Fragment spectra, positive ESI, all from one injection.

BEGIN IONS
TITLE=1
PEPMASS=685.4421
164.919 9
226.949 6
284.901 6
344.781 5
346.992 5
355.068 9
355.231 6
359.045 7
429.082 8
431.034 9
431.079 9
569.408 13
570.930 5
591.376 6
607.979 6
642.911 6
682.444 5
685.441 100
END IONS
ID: Reads as siloxane background ion. This scan alone may not settle the call. Confidence 0.86. Elutes at 432 s.

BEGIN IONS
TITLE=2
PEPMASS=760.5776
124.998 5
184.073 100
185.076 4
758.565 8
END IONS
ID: Tentatively the lipid PC 34:1 (C42H82NO8P, [M+H]+). This scan alone may not settle the call. Confidence 0.70. Elutes at 441 s.

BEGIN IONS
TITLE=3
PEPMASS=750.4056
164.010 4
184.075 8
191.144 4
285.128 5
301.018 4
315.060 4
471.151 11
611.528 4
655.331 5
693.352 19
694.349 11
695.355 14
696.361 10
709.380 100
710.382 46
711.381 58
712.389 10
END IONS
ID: Formula candidates: C39H60NO13+ (score 0.10, explains 91%). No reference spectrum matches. Elutes at 443 s.

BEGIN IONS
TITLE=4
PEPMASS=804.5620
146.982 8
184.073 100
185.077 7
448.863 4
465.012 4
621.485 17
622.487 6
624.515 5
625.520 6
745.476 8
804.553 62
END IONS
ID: Likely formula C46H78NO8P ([M+H]+, ion C46H79NO8P+). Confidence 0.75. Elutes at 427 s.
Peak formulas, by exact mass: m/z 804.553 precursor; m/z 745.476 C43H70O8P+ (loss of C3H9N)

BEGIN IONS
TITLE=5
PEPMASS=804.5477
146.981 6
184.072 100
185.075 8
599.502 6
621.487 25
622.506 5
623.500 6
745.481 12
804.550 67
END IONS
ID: Likely the lipid PC 38:7 (C46H78NO8P, [M+H]+). Confidence 0.89. Elutes at 428 s.
Peak formulas, by exact mass: m/z 804.550 precursor; m/z 745.481 C43H70O8P+ (loss of C3H9N)

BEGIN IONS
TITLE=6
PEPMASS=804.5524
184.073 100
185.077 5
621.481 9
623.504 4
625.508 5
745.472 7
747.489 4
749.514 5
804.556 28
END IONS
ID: Tentative composition C44H80NNaO8P+. Likely class: Glycerophospholipids. Confidence 0.73. Elutes at 422 s.
Peak formulas, by exact mass: m/z 804.556 precursor; m/z 747.489 C41H73NaO8P+ (loss of C3H7N); m/z 745.472 C41H71NaO8P+ (loss of C3H9N)

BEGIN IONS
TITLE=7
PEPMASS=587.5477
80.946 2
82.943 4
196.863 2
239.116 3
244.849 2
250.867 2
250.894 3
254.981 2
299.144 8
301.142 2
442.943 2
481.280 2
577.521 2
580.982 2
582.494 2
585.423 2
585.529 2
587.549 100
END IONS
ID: Ion formula C36H72N2NaO2+; adduct and structure open. Another ion of the same compound would help confirm this. Elutes at 438 s.

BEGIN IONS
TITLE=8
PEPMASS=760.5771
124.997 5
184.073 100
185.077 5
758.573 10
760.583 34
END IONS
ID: Tentatively the lipid PC 34:1 (C42H82NO8P, [M+H]+). This scan alone may not settle the call. Confidence 0.59. Elutes at 440 s.

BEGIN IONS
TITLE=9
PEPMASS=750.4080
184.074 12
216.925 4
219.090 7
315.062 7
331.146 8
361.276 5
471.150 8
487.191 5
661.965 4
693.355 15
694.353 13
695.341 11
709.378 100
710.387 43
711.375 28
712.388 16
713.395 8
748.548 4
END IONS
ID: Formula candidates: C39H60NO13+ (score 0.18, explains 86%). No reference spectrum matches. Elutes at 441 s.

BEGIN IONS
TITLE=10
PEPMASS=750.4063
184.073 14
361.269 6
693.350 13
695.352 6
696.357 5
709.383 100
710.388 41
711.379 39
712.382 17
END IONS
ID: Formula candidates: C39H60NO13+ (score 0.12, explains 82%). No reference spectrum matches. Elutes at 444 s.

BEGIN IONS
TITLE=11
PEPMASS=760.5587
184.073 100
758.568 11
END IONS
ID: Tentative composition C40H79N3O8P+. Confidence 0.70. Elutes at 436 s.
Candidates for C40H79N3O8P [M+H]+, with the chance of each: 13% CCCCCCCCCCCCCCCC(=O)OCC(COP(=O)(O)OCC[N+](C)(C)C)OC(=O)CCCCCCCCCCC1(CCCC)N=N1; 6% CCCCCCCCCCCCCC(=O)OCC(COP(=O)(O)OCC[N+](C)(C)C)OC(=O)CCCCC1(CCCCCCCCCCCC)N=N1; 5% CCCCCCCCCCCCCCCC(=O)OCC(COP(=O)(O)OCC[N+](C)(C)C)OC(=O)CCCCC1(CCCCCCCCCC)N=N1; 5% CCCCCCCCCCCCCC(=O)OCC(COP(=O)(O)OCC[N+](C)(C)C)OC(=O)CCCCCCCCCCCCC1(CCCC)N=N1; 71% none of these

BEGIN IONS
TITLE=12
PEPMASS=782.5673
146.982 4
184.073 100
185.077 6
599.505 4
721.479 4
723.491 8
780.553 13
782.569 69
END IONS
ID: Tentative composition C44H81NO8P+. Confidence 0.70. Elutes at 427 s.
Peak formulas, by exact mass: m/z 782.569 precursor; m/z 723.491 C41H72O8P+ (loss of C3H9N); m/z 599.505 C39H67O4+

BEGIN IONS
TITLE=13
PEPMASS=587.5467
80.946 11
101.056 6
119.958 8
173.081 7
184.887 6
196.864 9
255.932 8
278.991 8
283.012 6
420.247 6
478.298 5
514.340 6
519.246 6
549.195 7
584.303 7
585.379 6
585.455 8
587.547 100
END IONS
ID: Tentative composition C36H72N2NaO2+. Another ion of the same compound would help confirm this. Elutes at 436 s.

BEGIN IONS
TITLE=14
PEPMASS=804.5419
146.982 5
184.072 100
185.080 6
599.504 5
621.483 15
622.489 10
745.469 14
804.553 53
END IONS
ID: Tentative composition C44H80NNaO8P+. Likely class: Glycerophospholipids. Confidence 0.73. Elutes at 429 s.
Peak formulas, by exact mass: m/z 804.553 precursor; m/z 146.982 C2H5NaO4P+

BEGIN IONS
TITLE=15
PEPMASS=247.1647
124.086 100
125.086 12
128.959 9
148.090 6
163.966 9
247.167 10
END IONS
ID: Ion formula C12H19N6+; adduct and structure open. This scan alone may not settle the call. Confidence 0.94. Elutes at 423 s.
Peak formulas, by exact mass: m/z 247.167 precursor; m/z 124.086 C6H10N3+

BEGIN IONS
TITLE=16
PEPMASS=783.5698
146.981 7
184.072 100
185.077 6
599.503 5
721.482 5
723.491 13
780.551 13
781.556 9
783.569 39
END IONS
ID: Tentative composition C42H82NNaO8P+. What was isolated is the M+1 isotope of that ion. Confidence 0.65. Elutes at 428 s.

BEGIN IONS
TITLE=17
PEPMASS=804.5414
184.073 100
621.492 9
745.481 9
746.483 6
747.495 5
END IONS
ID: Tentative composition C44H80NNaO8P+. Likely class: Glycerophospholipids. Confidence 0.73. Elutes at 423 s.
Peak formulas, by exact mass: m/z 747.495 C41H73NaO8P+ (loss of C3H7N); m/z 745.481 C41H71NaO8P+ (loss of C3H9N)

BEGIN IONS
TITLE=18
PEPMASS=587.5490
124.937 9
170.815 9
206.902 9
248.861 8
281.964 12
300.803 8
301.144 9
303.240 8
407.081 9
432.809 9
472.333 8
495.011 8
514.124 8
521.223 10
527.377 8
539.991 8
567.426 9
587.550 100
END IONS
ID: Tentative composition C36H72N2NaO2+. Another ion of the same compound would help confirm this. Elutes at 433 s.

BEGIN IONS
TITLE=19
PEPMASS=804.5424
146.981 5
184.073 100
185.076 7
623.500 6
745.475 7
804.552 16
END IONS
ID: Tentative composition C44H80NNaO8P+. Confidence 0.73. Elutes at 410 s.
Peak formulas, by exact mass: m/z 804.552 precursor; m/z 745.475 C41H71NaO8P+ (loss of C3H9N); m/z 146.981 C2H5NaO4P+

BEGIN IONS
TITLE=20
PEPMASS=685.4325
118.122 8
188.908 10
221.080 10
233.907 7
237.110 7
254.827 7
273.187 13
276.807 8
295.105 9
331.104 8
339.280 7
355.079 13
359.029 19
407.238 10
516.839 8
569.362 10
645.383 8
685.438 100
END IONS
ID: Reads as siloxane background ion. This scan alone may not settle the call. Confidence 0.87. Elutes at 431 s.

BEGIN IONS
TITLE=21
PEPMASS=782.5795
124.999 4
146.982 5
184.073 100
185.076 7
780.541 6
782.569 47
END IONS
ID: Tentative composition C44H81NO8P+. Likely class: Glycerophospholipids. Confidence 0.70. Elutes at 440 s.
Peak formulas, by exact mass: m/z 782.569 precursor; m/z 124.999 C2H6O4P+

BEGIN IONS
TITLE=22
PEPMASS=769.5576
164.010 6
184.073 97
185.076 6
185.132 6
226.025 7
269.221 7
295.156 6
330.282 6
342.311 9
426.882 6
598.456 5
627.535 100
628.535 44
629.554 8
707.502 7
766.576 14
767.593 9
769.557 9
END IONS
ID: Tentative composition C42H78N2O8P+. This scan alone may not settle the call. Confidence 0.74. Elutes at 411 s.
Peak formulas, by exact mass: m/z 769.557 precursor; m/z 707.502 C41H72O7P+ (loss of CH6N2O); m/z 598.456 C34H65NO5P+; m/z 330.282 C22H36NO+; m/z 269.221 C15H29N2O2+; m/z 226.025 C9H9NO4P+; m/z 185.132 C14H17+; m/z 164.010 C4H7NO4P+

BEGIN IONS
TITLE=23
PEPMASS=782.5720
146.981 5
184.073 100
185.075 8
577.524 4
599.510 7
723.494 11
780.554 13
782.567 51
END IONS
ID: Tentative composition C44H81NO8P+. Likely class: Glycerophospholipids. Confidence 0.70. Elutes at 424 s.
Peak formulas, by exact mass: m/z 782.567 precursor; m/z 723.494 C41H72O8P+ (loss of C3H9N); m/z 577.524 C37H69O4+

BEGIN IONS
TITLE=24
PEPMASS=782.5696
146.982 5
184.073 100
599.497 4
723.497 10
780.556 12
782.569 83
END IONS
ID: Tentative composition C44H81NO8P+. Likely class: Glycerophospholipids. Confidence 0.70. Elutes at 432 s.
Peak formulas, by exact mass: m/z 782.569 precursor; m/z 723.497 C41H72O8P+ (loss of C3H9N)

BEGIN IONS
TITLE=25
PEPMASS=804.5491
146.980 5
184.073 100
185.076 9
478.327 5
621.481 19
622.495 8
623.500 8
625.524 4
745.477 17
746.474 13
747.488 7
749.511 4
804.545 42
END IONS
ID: Likely the lipid PC 38:7 (C46H78NO8P, [M+H]+). Confidence 0.90. Elutes at 426 s.
Peak formulas, by exact mass: m/z 804.545 precursor; m/z 749.511 C43H74O8P+ (loss of C3H5N); m/z 747.488 C43H72O8P+ (loss of C3H7N); m/z 746.474 C42H69NO8P+ (loss of C4H10); m/z 745.477 C43H70O8P+ (loss of C3H9N)

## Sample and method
Source: Homo sapiens
Acquired on: maXis
Preparation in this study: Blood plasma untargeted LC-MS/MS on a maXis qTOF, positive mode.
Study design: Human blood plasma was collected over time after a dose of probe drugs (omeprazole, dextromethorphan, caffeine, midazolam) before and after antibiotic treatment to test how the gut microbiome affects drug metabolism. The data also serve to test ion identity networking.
Clinical group: after antibiotics
Time: 060 min after dosing
Method: LC-MS/MS positive mode maXis
Material: blood plasma
Treatment: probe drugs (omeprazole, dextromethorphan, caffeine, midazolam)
Project: INN - Drug Metabolism Blood
Tags: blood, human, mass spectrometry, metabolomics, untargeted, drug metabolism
